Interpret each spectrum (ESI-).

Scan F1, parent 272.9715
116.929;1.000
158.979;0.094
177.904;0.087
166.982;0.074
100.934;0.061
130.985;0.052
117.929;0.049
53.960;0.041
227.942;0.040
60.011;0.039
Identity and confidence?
Likely inorganic or metal-containing ion. Confidence 0.80. The spectrum may be mixed. Elutes at 4.5 min. Collision energy 30.

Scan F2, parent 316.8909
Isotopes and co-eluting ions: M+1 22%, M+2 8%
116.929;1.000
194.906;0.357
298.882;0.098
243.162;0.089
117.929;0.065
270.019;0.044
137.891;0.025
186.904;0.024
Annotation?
Likely inorganic or metal-containing ion. Confidence 0.80. Elutes at 4.5 min. Collision energy 30.

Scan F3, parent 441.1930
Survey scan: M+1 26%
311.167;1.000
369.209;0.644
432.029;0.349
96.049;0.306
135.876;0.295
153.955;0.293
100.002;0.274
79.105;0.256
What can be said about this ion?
Tentative composition C25H29O7-. Some main peaks are unassigned, so the spectrum may be mixed. Elutes at 4.5 min. Collision energy 30.

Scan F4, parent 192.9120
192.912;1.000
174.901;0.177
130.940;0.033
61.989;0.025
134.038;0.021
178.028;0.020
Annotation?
Likely inorganic or metal-containing ion. A better scan would help confirm this. Confidence 0.78. Elutes at 4.5 min. Collision energy 30.

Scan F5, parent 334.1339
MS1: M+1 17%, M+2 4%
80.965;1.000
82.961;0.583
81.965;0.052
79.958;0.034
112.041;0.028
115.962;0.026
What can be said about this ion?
Tentative composition C14H24NO6S-. Confidence 0.51. Elutes at 4.5 min. Collision energy 30.
Peak formulas, by exact mass: m/z 80.965 HO3S-

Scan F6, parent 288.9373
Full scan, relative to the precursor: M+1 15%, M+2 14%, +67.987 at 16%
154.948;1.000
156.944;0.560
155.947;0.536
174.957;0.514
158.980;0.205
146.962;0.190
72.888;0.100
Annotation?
Likely inorganic or metal-containing ion. Confidence 0.80. Elutes at 4.5 min. Collision energy 30.

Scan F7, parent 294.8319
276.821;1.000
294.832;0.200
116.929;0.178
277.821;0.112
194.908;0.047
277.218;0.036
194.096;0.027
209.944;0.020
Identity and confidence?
Likely inorganic or metal-containing ion. Confidence 0.80. Elutes at 4.5 min. Collision energy 30.

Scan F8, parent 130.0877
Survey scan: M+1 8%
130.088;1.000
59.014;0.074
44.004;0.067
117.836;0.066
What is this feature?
Ion C6H12NO2-, likely [M-H]- of C6H13NO2; structure open. Elutes at 4.5 min. Collision energy 30.

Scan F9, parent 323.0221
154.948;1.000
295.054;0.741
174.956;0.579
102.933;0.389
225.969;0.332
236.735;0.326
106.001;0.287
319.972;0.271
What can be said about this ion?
Likely inorganic or metal-containing ion. Confidence 0.80. Elutes at 4.5 min. Collision energy 30.

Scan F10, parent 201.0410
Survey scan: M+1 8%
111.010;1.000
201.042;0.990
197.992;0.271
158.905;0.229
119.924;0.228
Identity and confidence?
Ion C8H9O6-, likely [M-H]- of C8H10O6; structure open. Confidence 0.71. Elutes at 4.5 min. Collision energy 30.
Possible structures for C8H10O6 [M-H]- (probability): 11% Ethyl aconitate, CCOC(=O)C=C(CC(=O)O)C(=O)O; 4% COC(=O)C1C2OC2C(O)C2OC21O; 85% other
Peak formulas, by exact mass: m/z 201.042 precursor; m/z 111.010 C5H3O3- (loss of C3H6O3)

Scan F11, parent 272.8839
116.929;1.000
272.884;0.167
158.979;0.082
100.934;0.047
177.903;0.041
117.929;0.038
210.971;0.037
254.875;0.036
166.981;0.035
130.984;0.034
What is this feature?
Likely inorganic or metal-containing ion. Confidence 0.80. Elutes at 4.5 min. Collision energy 30.

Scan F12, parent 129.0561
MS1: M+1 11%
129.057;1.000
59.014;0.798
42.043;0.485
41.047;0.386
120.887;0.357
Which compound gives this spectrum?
Composition C6H9O3-; not identified further. Elutes at 4.5 min. Collision energy 30.

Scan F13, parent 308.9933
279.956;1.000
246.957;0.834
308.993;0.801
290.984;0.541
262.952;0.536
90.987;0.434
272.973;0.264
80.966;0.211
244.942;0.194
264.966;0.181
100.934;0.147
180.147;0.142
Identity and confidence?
Likely inorganic or metal-containing ion. Confidence 0.80. Elutes at 4.5 min. Collision energy 30.

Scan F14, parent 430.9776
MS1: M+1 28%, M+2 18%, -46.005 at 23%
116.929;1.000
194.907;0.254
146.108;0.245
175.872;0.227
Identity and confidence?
Likely inorganic or metal-containing ion. Confidence 0.65. Elutes at 4.5 min. Collision energy 30.

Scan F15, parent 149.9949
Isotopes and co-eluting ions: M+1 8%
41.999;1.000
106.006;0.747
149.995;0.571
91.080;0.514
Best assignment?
Tentative composition C5N3O3-. Elutes at 4.5 min. Collision energy 30.

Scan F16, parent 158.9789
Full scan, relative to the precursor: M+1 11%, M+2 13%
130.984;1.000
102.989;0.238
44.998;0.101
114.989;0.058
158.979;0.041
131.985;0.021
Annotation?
Reads as magnesium adduct ion (MgC3H3O6-). Confidence 0.86. Elutes at 4.5 min. Collision energy 30.

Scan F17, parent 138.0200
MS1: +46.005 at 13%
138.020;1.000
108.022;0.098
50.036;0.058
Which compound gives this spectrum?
Composition C6H4NO3-; not identified further. A better scan would help confirm this. Elutes at 4.5 min. Collision energy 30.

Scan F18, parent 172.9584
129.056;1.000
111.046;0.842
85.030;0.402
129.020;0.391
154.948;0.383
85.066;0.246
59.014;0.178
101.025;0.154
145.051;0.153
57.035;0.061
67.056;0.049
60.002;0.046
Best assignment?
Precursor loses H2O to 154.948. No confident formula. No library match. The spectrum may be mixed. Elutes at 4.5 min. Collision energy 30.

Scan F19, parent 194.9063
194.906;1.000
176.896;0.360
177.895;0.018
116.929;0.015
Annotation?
Likely inorganic or metal-containing ion. Confidence 0.80. Elutes at 4.5 min. Collision energy 30.

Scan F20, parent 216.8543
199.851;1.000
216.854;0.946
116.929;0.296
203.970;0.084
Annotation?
Likely inorganic or metal-containing ion. A better scan would help confirm this. Confidence 0.78. Elutes at 4.5 min. Collision energy 30.

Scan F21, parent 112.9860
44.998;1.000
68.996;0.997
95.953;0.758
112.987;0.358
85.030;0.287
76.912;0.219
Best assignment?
Composition C2F3O2-; not identified further. Some main peaks are unassigned, so the spectrum may be mixed. Elutes at 4.5 min. Collision energy 30.

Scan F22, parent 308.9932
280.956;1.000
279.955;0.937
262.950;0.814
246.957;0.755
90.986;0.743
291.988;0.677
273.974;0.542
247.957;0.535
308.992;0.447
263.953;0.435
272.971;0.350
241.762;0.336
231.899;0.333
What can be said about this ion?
Likely inorganic or metal-containing ion. Confidence 0.80. Elutes at 4.5 min. Collision energy 30.

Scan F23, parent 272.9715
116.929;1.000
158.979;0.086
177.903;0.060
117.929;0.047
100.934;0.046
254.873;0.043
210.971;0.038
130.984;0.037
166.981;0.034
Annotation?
Likely inorganic or metal-containing ion. Confidence 0.80. The spectrum may be mixed. Elutes at 4.5 min. Collision energy 30.

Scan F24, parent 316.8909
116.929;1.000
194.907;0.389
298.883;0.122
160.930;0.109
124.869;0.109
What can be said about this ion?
Likely inorganic or metal-containing ion. Confidence 0.80. Elutes at 4.5 min. Collision energy 30.

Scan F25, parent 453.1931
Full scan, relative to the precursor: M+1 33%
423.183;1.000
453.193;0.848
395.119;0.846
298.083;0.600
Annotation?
Tentative composition C26H29O7-. Elutes at 4.5 min. Collision energy 30.

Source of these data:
Acquired on: Thermo Orbitrap Exploris 120
Method: negative ion mode
Strain: isolate FR1
Material: sterilized milk culture
Treatment: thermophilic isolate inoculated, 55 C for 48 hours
Group: thermophile
Run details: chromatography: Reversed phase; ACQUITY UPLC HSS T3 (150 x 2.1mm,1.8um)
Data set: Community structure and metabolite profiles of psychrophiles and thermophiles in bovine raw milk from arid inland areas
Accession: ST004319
